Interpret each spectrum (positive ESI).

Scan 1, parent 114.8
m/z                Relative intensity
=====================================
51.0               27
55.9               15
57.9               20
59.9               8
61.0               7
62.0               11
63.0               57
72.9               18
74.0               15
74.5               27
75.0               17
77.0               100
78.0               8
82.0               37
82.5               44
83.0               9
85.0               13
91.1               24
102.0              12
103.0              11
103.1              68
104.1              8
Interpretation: Reads as inorganic or metal-containing ion. This scan alone may not settle the call. Retention time: 8.7 min.

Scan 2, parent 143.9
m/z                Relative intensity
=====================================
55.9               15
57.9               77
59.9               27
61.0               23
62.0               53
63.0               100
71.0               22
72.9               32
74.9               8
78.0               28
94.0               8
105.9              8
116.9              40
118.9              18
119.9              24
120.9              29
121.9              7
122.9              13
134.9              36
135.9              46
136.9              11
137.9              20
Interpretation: Reads as inorganic or metal-containing ion. This scan alone may not settle the call. Retention time: 8.7 min.

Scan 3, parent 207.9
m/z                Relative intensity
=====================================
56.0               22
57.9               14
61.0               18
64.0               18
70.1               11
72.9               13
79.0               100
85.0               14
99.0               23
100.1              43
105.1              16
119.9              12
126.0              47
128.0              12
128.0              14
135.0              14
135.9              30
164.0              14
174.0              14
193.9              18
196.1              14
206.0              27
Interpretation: Reads as inorganic or metal-containing ion. This scan alone may not settle the call. Retention time: 8.7 min.

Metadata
Source: Brachypodium distachyon
Instrument: TripleTOF 6600
Study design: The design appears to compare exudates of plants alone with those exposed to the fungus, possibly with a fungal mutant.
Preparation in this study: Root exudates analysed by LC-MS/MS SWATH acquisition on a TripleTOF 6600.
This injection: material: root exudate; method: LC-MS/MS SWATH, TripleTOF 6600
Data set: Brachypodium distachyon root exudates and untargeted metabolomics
Tags: Untargeted metabolomics
Accession: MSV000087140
